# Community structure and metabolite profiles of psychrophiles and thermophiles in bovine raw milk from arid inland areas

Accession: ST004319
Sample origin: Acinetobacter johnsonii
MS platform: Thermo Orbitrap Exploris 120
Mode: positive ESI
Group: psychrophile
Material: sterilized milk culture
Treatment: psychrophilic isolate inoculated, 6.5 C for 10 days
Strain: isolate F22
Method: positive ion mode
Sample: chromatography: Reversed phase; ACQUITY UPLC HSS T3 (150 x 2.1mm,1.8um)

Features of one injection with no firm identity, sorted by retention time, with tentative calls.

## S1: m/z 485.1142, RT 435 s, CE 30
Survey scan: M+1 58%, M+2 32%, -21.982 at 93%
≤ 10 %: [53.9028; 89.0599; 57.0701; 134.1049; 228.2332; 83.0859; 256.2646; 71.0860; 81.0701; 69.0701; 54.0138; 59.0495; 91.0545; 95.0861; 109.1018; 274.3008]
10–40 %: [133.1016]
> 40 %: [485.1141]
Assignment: Fragments with one fitting formula: 133.1016 C10H13+, 95.0861 C7H11+, 91.0545 C7H7+, 89.0599 C4H9O2+, 83.0859 C6H11+, 81.0701 C6H9+, 71.0860 C5H11+, 69.0701 C5H9+, 59.0495 C3H7O+, 57.0701 C4H9+. Possible markers: 89.0599 (polyethylene glycol unit).

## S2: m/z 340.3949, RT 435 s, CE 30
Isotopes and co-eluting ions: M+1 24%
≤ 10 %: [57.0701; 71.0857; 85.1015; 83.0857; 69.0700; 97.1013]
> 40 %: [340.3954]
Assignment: Composition C23H50N+; not identified further. Likely class: Organonitrogen compounds. This scan alone may not settle the call.
Peaks:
57.0701: C4H9+
69.0700: C5H9+
71.0857: C5H11+
83.0857: C6H11+
85.1015: C6H13+
97.1013: C7H13+
340.3954: C23H50N+ (precursor)

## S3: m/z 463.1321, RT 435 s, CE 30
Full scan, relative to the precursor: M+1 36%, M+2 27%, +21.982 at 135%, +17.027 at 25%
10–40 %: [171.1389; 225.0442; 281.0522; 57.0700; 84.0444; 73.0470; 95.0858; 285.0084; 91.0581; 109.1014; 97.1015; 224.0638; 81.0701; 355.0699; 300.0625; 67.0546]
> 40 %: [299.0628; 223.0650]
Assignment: Fragments with one fitting formula: 171.1389 C10H19O2+, 109.1014 C8H13+, 97.1015 C7H13+, 95.0858 C7H11+, 84.0444 C4H6NO+, 81.0701 C6H9+, 67.0546 C5H7+, 57.0700 C4H9+. Possible markers: 84.0444 (glutamate or glutamine fragment).

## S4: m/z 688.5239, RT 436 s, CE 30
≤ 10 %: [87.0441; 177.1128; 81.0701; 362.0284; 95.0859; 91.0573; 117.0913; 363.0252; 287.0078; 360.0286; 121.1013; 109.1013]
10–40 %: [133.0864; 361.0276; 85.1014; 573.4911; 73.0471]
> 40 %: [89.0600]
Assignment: Tentative composition C34H74NO12+. This scan alone may not settle the call. The spectrum may be mixed.
Chance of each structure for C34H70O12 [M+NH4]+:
0.11 CCCCCCCCCCCCOCCOCCOCCOCCOCCOCCOCCOCCOCCOCCOCCO
0.89 not listed
Peaks:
81.0701: C6H9+
85.1014: C6H13+
87.0441: C4H7O2+
89.0600: C4H9O2+
95.0859: C7H11+
109.1013: C8H13+
117.0913: C6H13O2+
121.1013: C9H13+
133.0864: C6H13O3+
177.1128: C8H17O4+

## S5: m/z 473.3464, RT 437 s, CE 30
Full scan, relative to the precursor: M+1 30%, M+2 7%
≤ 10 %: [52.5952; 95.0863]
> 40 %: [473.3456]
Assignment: Composition C24H50NaO7+; not identified further. Another ion of the same compound would help confirm this.

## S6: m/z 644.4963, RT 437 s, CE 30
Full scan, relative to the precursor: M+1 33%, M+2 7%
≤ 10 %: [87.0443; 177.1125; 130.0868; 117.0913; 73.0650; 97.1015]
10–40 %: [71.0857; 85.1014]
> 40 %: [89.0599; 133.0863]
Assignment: Tentatively CCCCCCCCCCCCOCCOCCOCCOCCOCCOCCOCCOCCOCCOCCO or a related isomer (C32H66O11, [M+NH4]+).
Chance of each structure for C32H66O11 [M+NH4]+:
0.52 CCCCCCCCCCCCOCCOCCOCCOCCOCCOCCOCCOCCOCCOCCO
0.48 not listed
Peaks:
71.0857: C5H11+
73.0650: C4H9O+
85.1014: C6H13+
87.0443: C4H7O2+
89.0599: C4H9O2+
117.0913: C6H13O2+
133.0863: C6H13O3+
177.1125: C8H17O4+

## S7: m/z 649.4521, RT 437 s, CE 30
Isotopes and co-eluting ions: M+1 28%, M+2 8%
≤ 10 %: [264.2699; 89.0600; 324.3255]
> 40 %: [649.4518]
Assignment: Composition C32H66NaO11+; not identified further. Another ion of the same compound would help confirm this.

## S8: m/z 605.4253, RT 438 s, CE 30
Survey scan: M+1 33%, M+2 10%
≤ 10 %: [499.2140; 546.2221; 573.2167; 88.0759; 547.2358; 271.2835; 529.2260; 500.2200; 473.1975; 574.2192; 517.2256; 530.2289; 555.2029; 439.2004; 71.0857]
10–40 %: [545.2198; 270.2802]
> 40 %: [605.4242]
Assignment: Composition C30H62NaO10+; not identified further. Another ion of the same compound would help confirm this.

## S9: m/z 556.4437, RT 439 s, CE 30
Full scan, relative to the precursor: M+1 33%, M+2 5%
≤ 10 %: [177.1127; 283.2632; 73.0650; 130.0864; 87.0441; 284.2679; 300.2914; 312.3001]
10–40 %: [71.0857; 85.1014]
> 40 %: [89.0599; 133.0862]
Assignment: [M+NH4]+ of C28H58O9; probably Octaethylene glycol monododecyl ether, CCCCCCCCCCCCOCCOCCOCCOCCOCCOCCOCCOCCO or a near isomer. Likely class: Organooxygen compounds.
Chance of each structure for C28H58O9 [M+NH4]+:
0.72 Octaethylene glycol monododecyl ether, CCCCCCCCCCCCOCCOCCOCCOCCOCCOCCOCCOCCO
0.28 not listed
Peaks:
71.0857: C5H11+
73.0650: C4H9O+
85.1014: C6H13+
87.0441: C4H7O2+
89.0599: C4H9O2+
133.0862: C6H13O3+
177.1127: C8H17O4+
283.2632: C18H35O2+

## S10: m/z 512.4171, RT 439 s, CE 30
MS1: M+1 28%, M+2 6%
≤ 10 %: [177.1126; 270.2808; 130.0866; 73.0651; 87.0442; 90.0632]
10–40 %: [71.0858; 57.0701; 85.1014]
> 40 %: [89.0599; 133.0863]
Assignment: Tentatively Dodecylheptaglycol, CCCCCCCCCCCCOCCOCCOCCOCCOCCOCCOCCO or a related isomer (C26H54O8, [M+NH4]+). Likely class: Organooxygen compounds.
Chance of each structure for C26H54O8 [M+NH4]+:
0.53 Dodecylheptaglycol, CCCCCCCCCCCCOCCOCCOCCOCCOCCOCCOCCO
0.47 not listed
Peaks:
57.0701: C4H9+
71.0858: C5H11+
73.0651: C4H9O+
85.1014: C6H13+
89.0599: C4H9O2+
133.0863: C6H13O3+
177.1126: C8H17O4+
270.2808: C17H36NO+

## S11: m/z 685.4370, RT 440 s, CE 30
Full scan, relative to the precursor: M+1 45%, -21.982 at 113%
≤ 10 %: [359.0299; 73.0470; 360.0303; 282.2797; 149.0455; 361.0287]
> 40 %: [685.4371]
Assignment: Reads as siloxane background ion. This scan alone may not settle the call.

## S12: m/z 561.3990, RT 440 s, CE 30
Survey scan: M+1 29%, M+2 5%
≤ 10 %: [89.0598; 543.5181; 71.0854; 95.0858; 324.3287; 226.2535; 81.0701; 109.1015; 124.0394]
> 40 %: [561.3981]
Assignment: Tentatively Octaethylene glycol monododecyl ether, CCCCCCCCCCCCOCCOCCOCCOCCOCCOCCOCCOCCO or a related isomer (C28H58O9, [M+Na]+). Likely class: Organooxygen compounds. Another ion of the same compound would help confirm this.
Peaks:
71.0854: C5H11+
81.0701: C6H9+
89.0598: C4H9O2+
95.0858: C7H11+
109.1015: C8H13+
561.3981: C28H58NaO9+ (precursor)

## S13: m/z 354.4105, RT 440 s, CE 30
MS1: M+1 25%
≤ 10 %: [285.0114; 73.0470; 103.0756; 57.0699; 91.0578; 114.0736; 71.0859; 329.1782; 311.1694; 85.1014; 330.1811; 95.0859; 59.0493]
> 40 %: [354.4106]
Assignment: Reads as siloxane background ion.

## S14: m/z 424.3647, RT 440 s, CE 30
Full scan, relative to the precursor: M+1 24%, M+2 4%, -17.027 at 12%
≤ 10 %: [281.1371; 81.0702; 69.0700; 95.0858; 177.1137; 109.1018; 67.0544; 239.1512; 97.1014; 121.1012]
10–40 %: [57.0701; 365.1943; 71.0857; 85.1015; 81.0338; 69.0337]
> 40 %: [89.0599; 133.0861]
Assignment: Tentatively Laureth-5, CCCCCCCCCCCCOCCOCCOCCOCCOCCO or a related isomer (C22H46O6, [M+NH4]+).
Chance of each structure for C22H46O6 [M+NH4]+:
0.65 Laureth-5, CCCCCCCCCCCCOCCOCCOCCOCCOCCO
0.07 CCCCCC(C)CCCCCOCCOCCOCCOCCOCCO
0.06 CCCCCCCCC(C)CCOCCOCCOCCOCCOCCO
0.03 CCCCCCC(C)CCCCOCCOCCOCCOCCOCCO
0.19 not listed
Peaks:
57.0701: C4H9+
67.0544: C5H7+
69.0337: C4H5O+
69.0700: C5H9+
71.0857: C5H11+
81.0338: C5H5O+
81.0702: C6H9+
85.1015: C6H13+
95.0858: C7H11+
97.1014: C7H13+
109.1018: C8H13+
121.1012: C9H13+

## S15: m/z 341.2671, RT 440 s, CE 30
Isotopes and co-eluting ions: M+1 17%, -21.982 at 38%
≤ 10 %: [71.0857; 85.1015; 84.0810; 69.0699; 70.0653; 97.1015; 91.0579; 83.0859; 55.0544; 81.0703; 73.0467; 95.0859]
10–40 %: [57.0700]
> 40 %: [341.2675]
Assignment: Fragments with one fitting formula: 97.1015 C7H13+, 95.0859 C7H11+, 85.1015 C6H13+, 84.0810 C5H10N+, 83.0859 C6H11+, 81.0703 C6H9+, 71.0857 C5H11+, 70.0653 C4H8N+, 69.0699 C5H9+, 57.0700 C4H9+, 55.0544 C4H7+.

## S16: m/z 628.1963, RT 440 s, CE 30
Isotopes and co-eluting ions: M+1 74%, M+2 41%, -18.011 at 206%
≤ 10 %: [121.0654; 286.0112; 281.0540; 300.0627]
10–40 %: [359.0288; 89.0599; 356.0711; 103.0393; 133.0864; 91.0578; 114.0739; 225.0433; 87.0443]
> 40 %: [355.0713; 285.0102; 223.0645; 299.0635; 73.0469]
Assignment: Reads as siloxane background ion.

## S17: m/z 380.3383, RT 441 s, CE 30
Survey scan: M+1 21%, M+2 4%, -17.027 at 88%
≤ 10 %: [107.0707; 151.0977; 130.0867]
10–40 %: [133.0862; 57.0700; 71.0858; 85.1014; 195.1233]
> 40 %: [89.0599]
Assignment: [M+NH4]+ of C20H42O5; probably 3,6,9,12-Tetraoxatetracosan-1-ol, CCCCCCCCCCCCOCCOCCOCCOCCO or a near isomer.
Chance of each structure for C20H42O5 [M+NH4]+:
0.81 3,6,9,12-Tetraoxatetracosan-1-ol, CCCCCCCCCCCCOCCOCCOCCOCCO
0.05 2-[2-[2-[2-(5-methylundecoxy)ethoxy]ethoxy]ethoxy]ethanol, CCCCCCC(C)CCCCOCCOCCOCCOCCO
0.14 not listed
Peaks:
57.0700: C4H9+
71.0858: C5H11+
85.1014: C6H13+
107.0707: C4H11O3+
151.0977: C6H15O4+
195.1233: C8H19O5+

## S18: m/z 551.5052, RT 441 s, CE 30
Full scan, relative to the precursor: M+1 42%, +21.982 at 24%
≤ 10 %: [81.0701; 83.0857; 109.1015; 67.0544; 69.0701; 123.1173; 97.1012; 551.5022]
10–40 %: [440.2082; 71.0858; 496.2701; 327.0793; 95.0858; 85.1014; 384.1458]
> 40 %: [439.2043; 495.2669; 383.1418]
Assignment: Composition C35H67O4+; not identified further. Some main peaks are unassigned, so the spectrum may be mixed.

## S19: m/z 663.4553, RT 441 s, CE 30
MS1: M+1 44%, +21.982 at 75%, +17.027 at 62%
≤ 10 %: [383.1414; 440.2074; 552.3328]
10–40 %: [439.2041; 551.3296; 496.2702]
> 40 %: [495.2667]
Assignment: [M+H]+ of C42H63O4P, probably Tris(2,4-di-tert-butylphenyl)phosphate, CC(C)(C)c1ccc(OP(=O)(Oc2ccc(C(C)(C)C)cc2C(C)(C)C)Oc2ccc(C(C)(C)C)cc2C(C)(C)C)c(C(C)(C)C)c1. Likely class: Organic phosphoric acids and derivatives.
Chance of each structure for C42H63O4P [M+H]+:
0.83 Tris(2,4-di-tert-butylphenyl)phosphate, CC(C)(C)c1ccc(OP(=O)(Oc2ccc(C(C)(C)C)cc2C(C)(C)C)Oc2ccc(C(C)(C)C)cc2C(C)(C)C)c(C(C)(C)C)c1
0.17 not listed
Peaks:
383.1414: C22H24O4P+
439.2041: C26H32O4P+
495.2667: C30H40O4P+
551.3296: C34H48O4P+

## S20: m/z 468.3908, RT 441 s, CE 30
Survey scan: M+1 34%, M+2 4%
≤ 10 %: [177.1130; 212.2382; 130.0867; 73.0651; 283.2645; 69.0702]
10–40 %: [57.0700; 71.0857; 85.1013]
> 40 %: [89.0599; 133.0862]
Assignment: Tentatively Hexaethylene glycol monododecyl ether, CCCCCCCCCCCCOCCOCCOCCOCCOCCOCCO or a related isomer (C24H50O7, [M+NH4]+). Likely class: Organooxygen compounds.
Chance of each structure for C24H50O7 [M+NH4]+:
0.56 Hexaethylene glycol monododecyl ether, CCCCCCCCCCCCOCCOCCOCCOCCOCCOCCO
0.44 not listed
Peaks:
57.0700: C4H9+
71.0857: C5H11+
73.0651: C4H9O+
85.1013: C6H13+
212.2382: C14H30N+

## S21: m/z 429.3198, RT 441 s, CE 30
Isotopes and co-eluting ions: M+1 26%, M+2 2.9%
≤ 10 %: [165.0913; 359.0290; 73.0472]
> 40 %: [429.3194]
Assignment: Reads as siloxane background ion. This scan alone may not settle the call.

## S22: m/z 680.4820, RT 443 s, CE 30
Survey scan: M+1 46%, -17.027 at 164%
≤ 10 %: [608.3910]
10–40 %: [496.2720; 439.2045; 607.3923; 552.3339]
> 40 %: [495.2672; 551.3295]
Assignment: Tentatively Tris(2,4-di-tert-butylphenyl)phosphate, CC(C)(C)c1ccc(OP(=O)(Oc2ccc(C(C)(C)C)cc2C(C)(C)C)Oc2ccc(C(C)(C)C)cc2C(C)(C)C)c(C(C)(C)C)c1 or a related isomer (C42H63O4P, [M+NH4]+).
Chance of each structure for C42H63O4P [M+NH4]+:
0.43 Tris(2,4-di-tert-butylphenyl)phosphate, CC(C)(C)c1ccc(OP(=O)(Oc2ccc(C(C)(C)C)cc2C(C)(C)C)Oc2ccc(C(C)(C)C)cc2C(C)(C)C)c(C(C)(C)C)c1
0.05 tris(3,5-ditert-butylphenyl) phosphate, CC(C)(C)c1cc(OP(=O)(Oc2cc(C(C)(C)C)cc(C(C)(C)C)c2)Oc2cc(C(C)(C)C)cc(C(C)(C)C)c2)cc(C(C)(C)C)c1
0.52 not listed
Peaks:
439.2045: C26H32O4P+
495.2672: C30H40O4P+
551.3295: C34H48O4P+
607.3923: C38H56O4P+

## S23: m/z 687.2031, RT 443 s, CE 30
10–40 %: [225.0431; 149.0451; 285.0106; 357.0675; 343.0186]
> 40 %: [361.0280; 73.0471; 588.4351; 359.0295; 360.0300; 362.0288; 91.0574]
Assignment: Reads as siloxane background ion. The spectrum may be mixed.

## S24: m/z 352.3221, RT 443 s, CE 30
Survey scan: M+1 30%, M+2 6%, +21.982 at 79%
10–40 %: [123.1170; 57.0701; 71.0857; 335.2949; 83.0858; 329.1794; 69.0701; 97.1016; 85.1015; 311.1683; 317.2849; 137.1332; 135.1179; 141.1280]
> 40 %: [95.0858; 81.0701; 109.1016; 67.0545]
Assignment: Tentatively the lipid FA 22:3 (C22H38O2, [M+NH4]+).
Peaks:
57.0701: C4H9+
67.0545: C5H7+
69.0701: C5H9+
71.0857: C5H11+
81.0701: C6H9+
83.0858: C6H11+
85.1015: C6H13+
95.0858: C7H11+
97.1016: C7H13+
109.1016: C8H13+
123.1170: C9H15+
135.1179: C10H15+
137.1332: C10H17+
141.1280: C9H17O+
317.2849: C22H37O+
335.2949: C22H39O2+

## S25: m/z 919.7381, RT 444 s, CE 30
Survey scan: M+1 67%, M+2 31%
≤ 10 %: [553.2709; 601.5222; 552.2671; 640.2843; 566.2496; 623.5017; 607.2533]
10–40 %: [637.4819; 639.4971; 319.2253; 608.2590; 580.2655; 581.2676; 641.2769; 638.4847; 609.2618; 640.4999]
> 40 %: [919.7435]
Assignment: Tentative composition C57H100NaO7+. This scan alone may not settle the call.
